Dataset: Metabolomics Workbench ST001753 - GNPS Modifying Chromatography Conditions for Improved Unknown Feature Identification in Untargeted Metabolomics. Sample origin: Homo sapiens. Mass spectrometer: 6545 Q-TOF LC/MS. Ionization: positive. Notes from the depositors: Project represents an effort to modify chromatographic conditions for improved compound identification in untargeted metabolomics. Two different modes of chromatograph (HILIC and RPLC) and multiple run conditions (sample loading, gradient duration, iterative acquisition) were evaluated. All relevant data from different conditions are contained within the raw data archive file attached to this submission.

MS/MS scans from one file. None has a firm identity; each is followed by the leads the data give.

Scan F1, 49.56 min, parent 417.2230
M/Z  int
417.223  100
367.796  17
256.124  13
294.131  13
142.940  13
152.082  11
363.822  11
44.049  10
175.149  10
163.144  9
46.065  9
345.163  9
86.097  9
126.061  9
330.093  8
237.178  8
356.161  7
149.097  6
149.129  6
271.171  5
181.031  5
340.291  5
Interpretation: By mass alone: 163.144 C7H19N2O2+, 46.065 C2H8N+, 44.049 C2H6N+.

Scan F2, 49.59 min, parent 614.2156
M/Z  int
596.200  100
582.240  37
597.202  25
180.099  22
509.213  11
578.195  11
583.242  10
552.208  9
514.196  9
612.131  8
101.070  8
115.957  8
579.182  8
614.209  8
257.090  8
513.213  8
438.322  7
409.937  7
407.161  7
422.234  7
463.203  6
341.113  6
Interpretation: Neutral losses: 2 H2O to 578.195. By mass alone: 101.070 C4H9N2O+.

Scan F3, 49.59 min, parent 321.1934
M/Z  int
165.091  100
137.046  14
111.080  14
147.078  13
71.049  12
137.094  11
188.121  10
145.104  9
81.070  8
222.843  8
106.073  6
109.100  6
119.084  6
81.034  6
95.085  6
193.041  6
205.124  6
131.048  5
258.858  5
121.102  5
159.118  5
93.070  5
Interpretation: By mass alone: 121.102 C9H13+, 95.085 C7H11+, 93.070 C7H9+, 81.070 C6H9+, 71.049 C4H7O+.

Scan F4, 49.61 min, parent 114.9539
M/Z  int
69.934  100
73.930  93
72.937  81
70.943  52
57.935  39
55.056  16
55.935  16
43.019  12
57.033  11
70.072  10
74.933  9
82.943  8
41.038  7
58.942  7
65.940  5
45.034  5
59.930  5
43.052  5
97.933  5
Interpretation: Likely inorganic or metal-containing ion. (p = 0.80)

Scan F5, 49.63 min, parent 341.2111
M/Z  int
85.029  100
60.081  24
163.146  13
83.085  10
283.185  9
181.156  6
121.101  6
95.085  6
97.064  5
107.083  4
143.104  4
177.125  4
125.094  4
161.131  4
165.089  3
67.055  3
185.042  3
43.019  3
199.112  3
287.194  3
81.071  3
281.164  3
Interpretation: By mass alone: 121.101 C9H13+, 95.085 C7H11+, 85.029 C4H5O2+, 83.085 C6H11+, 60.081 C3H10N+. Often a marker: 85.029 (the acylcarnitine marker); isomers are possible.

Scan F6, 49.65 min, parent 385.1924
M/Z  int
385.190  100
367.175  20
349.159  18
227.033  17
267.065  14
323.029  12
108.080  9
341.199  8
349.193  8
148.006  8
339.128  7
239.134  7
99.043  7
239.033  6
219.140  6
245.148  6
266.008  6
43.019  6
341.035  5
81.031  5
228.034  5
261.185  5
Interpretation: By mass alone: 108.080 C7H10N+, 43.019 C2H3O+.

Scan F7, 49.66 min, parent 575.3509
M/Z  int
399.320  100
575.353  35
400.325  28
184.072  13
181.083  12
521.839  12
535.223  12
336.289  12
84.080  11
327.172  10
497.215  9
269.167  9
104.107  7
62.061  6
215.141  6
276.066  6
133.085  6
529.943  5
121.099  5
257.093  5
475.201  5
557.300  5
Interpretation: Neutral losses: C6H8O6 to 399.320. By mass alone: 104.107 C5H14NO+, 84.080 C5H10N+.

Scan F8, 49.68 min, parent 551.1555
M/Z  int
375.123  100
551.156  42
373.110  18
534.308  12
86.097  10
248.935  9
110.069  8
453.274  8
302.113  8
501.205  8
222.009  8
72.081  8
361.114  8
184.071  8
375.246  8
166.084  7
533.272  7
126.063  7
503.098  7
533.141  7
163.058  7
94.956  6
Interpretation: Neutral losses: C6H8O6 to 375.123. By mass alone: 72.081 C4H10N+.
